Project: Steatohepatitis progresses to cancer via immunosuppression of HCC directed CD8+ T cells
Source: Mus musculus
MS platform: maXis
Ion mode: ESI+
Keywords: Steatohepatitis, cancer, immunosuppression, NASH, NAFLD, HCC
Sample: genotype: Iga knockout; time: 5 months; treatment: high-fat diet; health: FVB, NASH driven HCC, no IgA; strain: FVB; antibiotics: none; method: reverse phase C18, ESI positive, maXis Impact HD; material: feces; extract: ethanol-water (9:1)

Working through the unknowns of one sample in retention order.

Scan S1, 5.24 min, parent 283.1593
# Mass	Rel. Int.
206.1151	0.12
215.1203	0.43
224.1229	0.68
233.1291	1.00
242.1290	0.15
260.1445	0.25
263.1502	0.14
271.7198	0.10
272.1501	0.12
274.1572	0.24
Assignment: Best ion formula, uncertain: C12H24N2NaO4+. This scan alone may not settle the call. Much of the strong signal is not assigned to this ion.

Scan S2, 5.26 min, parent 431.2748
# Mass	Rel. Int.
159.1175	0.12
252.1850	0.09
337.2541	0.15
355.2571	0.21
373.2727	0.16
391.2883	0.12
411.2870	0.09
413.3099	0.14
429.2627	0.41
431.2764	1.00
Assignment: The ion is C24H40NaO5+. This scan alone may not settle the call.

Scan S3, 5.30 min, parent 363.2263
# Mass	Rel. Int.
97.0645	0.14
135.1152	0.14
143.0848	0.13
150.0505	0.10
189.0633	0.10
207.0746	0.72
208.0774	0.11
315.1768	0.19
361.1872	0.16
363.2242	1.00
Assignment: Best ion formula, uncertain: C20H31N2O4+. This scan alone may not settle the call. Estimated probability 0.71.

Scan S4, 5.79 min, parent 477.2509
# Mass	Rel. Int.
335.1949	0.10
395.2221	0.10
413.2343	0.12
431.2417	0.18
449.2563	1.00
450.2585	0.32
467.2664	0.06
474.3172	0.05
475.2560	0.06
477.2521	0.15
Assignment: Mass differences fit CO to 449.2563, CH2O2 + H2O to 413.2343. Formula: undetermined. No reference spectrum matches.

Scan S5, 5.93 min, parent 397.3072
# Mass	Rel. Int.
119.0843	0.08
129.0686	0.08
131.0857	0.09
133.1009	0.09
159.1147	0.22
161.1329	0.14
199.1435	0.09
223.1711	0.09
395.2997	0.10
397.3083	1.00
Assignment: Fragment formulas: 161.1329 C12H17+, 159.1147 C12H15+, 133.1009 C10H13+, 131.0857 C10H11+, 129.0686 C10H9+, 119.0843 C9H11+. Best ion formula, uncertain: C27H41O2+.

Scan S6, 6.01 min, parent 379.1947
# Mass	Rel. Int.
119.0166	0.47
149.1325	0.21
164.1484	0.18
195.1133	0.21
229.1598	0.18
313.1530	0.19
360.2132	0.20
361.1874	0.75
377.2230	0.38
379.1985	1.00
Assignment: Mass differences fit H2O to 361.1874. Low-mass fragments fit 149.1325 C11H17+. Formula: undetermined. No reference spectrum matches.

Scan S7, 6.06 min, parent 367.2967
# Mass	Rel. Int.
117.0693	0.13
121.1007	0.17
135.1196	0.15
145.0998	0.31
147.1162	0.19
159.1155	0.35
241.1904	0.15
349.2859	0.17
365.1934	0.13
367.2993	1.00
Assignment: Mass differences fit H2O to 349.2859. Ranked ion formulas (unconfirmed): C21H39N2O3+, score 0.13. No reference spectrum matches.

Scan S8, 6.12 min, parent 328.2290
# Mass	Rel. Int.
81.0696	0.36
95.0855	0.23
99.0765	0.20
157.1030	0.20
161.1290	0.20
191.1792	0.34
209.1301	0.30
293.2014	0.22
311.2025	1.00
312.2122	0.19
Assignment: Mass differences fit NH3 to 311.2025. Best ion formula, uncertain: C18H34NO2S+. This scan alone may not settle the call. Estimated probability 0.67.

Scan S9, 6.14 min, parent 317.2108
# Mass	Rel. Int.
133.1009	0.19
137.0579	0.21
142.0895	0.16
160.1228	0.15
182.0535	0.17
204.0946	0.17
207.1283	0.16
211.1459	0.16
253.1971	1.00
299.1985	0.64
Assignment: Mass differences fit H2O to 299.1985, CH2O2 + H2O to 253.1971. Fragment formulas: 299.1985 C20H27O2+, 137.0579 C8H9O2+, 133.1009 C10H13+. Best ion formula, uncertain: C20H29O3+.

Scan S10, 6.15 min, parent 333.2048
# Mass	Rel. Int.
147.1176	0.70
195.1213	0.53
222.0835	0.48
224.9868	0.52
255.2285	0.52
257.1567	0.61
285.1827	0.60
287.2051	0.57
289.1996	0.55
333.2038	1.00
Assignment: Fragment formulas: 285.1827 C19H25O2+, 147.1176 C11H15+. Best ion formula, uncertain: C20H29O4+. Much of the strong signal is not assigned to this ion.

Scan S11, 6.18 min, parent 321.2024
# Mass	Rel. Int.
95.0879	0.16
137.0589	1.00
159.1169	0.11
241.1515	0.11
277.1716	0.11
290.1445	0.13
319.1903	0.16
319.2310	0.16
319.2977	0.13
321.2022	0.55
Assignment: Formula: undetermined. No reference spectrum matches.

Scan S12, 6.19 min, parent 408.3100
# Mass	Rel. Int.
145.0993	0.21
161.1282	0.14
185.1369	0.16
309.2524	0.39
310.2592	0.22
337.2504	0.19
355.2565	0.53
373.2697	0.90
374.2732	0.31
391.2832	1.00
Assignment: Mass differences fit NH3 to 391.2832. [M+NH4]+ of C24H38O4; a weak lead is 12-Ketolithocholic acid, CC(CCC(=O)O)C1CCC2C3CCC4CC(O)CCC4(C)C3CC(=O)C12C or something close to it. Likely class: Steroids and steroid derivatives. This scan alone may not settle the call. Estimated probability 0.51.
Possible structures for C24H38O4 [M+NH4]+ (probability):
3a,7k-chenodeoxy-cholic-acid, CC(CCC(=O)O)C1CCC2C3C(=O)CC4CC(O)CCC4(C)C3CCC12C 0.06
3beta-Hydroxy-11-oxo-5beta-cholan-24-oic Acid, CC(CCC(=O)O)C1CCC2C3CCC4CC(O)CCC4(C)C3C(=O)CC12C 0.05
12-Ketolithocholic acid, CC(CCC(=O)O)C1CCC2C3CCC4CC(O)CCC4(C)C3CC(=O)C12C 0.04
other 0.85

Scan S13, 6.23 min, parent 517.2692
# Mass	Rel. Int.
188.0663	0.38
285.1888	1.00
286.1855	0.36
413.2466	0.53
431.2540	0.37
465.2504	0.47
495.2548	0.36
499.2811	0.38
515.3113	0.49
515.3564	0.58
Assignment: Formula: undetermined. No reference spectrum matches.

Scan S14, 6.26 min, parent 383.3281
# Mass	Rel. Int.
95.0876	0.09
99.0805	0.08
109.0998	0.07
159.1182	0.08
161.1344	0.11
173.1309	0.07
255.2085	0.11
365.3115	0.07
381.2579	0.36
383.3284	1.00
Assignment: Best ion formula, uncertain: C27H43O+. This scan alone may not settle the call.

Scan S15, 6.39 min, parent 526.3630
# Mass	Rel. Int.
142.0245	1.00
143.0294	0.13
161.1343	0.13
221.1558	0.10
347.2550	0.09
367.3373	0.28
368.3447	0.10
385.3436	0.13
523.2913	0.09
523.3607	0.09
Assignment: Mass differences fit C2H8NO4P to 385.3436. Formula: undetermined. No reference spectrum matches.

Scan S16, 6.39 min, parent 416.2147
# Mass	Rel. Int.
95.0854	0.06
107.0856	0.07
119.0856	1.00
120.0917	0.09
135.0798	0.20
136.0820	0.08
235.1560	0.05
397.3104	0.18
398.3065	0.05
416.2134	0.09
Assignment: Best ion formula, uncertain: C24H31O6+. What was isolated is the M+1 isotope of that ion. Estimated probability 0.55.

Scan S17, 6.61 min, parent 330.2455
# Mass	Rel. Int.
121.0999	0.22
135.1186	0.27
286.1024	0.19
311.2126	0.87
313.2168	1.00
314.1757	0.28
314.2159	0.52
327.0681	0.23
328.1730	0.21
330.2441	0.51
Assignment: Mass differences fit NH3 to 313.2168. Best ion formula, uncertain: C18H36NO2S+. This scan alone may not settle the call. Much of the strong signal is not assigned to this ion.

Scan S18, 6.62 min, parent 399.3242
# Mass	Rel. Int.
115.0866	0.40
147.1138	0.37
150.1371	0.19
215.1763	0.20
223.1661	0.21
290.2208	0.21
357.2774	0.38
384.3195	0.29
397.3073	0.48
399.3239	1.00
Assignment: Mass differences fit C3H6 to 357.2774. Fragments: 357.2774 C24H37O2+, 223.1661 C14H23O2+, 215.1763 C16H23+. Best ion formula, uncertain: C27H43O2+.

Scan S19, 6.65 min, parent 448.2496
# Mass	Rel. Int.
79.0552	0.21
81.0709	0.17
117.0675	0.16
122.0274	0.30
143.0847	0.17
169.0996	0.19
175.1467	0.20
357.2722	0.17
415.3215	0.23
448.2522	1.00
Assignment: Low-mass fragments fit 81.0709 C6H9+, 79.0552 C6H7+. Formula: undetermined. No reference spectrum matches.

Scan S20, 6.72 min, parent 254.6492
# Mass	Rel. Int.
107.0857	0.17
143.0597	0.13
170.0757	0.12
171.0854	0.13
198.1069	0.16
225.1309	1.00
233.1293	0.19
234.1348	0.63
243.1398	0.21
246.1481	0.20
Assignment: Formula: undetermined. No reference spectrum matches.

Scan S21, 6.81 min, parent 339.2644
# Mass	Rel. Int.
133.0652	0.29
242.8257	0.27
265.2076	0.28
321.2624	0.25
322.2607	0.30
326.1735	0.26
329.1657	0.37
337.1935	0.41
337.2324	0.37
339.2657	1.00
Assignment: Best ion formula, uncertain: C24H35O+. This scan alone may not settle the call. Much of the strong signal is not assigned to this ion.

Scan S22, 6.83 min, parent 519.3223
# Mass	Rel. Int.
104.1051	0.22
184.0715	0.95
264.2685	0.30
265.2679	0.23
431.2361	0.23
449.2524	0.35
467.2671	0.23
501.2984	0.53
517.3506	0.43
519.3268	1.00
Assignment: Low-mass fragments fit 104.1051 C5H14NO+. Formula: undetermined. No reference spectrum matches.

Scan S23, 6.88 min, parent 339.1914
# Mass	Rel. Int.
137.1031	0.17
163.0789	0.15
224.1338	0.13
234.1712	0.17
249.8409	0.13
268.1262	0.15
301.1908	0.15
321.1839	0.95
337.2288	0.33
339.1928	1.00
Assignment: Mass differences fit H2O to 321.1839. Best ion formula, uncertain: C20H28NaO3+. This scan alone may not settle the call. Much of the strong signal is not assigned to this ion.

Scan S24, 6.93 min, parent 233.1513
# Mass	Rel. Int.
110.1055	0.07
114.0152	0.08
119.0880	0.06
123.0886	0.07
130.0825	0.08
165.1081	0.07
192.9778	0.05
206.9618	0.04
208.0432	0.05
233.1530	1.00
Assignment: Best ion formula, uncertain: C15H21O2+. This scan alone may not settle the call.

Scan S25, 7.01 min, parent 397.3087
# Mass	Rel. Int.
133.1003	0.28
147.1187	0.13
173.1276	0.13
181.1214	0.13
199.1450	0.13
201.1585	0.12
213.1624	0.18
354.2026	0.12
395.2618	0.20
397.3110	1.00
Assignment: Fragments: 213.1624 C16H21+, 199.1450 C15H19+, 181.1214 C11H17O2+, 133.1003 C10H13+. Best ion formula, uncertain: C27H41O2+.

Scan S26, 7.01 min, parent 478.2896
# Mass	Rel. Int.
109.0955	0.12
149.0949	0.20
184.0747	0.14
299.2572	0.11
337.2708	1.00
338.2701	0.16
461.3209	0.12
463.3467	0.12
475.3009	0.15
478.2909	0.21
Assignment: Mass differences fit C2H8NO4P to 337.2708. Assigned ions: 337.2708 C21H37O3+, 149.0949 C10H13O+. Best ion formula, uncertain: C23H45NO7P+. Likely class: Glycerophospholipids. Estimated probability 0.84.

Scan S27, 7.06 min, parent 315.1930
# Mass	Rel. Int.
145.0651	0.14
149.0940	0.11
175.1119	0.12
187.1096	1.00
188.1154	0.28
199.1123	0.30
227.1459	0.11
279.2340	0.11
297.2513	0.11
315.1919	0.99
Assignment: Fragments: 199.1123 C14H15O+, 187.1096 C13H15O+, 175.1119 C12H15O+, 145.0651 C10H9O+. Likely CC(C)c1ccc2c(c1)C(=O)CC1C(C)(C(=O)O)CCCC21C or a close isomer (C20H26O3, [M+H]+). Estimated probability 0.75.
Possible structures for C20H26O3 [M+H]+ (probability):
CC(C)c1ccc2c(c1)C(=O)CC1C(C)(C(=O)O)CCCC21C 0.43
other 0.57

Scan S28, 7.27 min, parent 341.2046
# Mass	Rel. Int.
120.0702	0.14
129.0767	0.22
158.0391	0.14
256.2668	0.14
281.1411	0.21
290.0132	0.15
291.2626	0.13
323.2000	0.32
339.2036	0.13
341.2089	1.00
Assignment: Formula: undetermined. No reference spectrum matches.

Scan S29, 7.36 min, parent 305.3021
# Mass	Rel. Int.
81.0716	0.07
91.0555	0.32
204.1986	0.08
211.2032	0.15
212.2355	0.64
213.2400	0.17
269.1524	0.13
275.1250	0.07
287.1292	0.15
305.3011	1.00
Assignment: Likely Benzododecinium, CCCCCCCCCCCC[N+](C)(C)Cc1ccccc1 or a close isomer (C21H38N, [M]+). Likely class: Benzene and substituted derivatives. What was isolated is the M+1 isotope of that ion. Estimated probability 0.85.

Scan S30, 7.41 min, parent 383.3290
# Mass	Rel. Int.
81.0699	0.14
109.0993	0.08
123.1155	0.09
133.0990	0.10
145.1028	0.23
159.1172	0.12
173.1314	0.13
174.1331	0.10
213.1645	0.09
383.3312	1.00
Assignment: Best ion formula, uncertain: C27H43O+.

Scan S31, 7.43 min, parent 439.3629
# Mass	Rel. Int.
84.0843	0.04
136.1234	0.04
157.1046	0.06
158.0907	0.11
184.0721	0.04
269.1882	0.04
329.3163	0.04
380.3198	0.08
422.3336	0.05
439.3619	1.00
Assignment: Mass differences fit NH3 to 422.3336. Formula: undetermined. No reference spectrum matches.

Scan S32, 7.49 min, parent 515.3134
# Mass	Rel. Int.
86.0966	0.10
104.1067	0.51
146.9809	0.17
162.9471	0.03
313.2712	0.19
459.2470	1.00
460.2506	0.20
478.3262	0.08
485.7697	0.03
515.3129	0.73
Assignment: Low-mass fragments fit 104.1067 C5H14NO+, 86.0966 C5H12N+. Formula: undetermined. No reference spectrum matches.

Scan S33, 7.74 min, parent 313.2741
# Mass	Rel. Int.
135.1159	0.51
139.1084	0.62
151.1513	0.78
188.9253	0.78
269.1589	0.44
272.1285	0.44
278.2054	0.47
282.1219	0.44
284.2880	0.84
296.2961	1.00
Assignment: Formula: undetermined. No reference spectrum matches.

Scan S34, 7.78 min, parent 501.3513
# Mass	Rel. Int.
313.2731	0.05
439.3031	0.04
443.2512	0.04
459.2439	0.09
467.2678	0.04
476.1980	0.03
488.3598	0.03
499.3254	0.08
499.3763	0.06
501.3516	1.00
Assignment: Formula: undetermined. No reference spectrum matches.
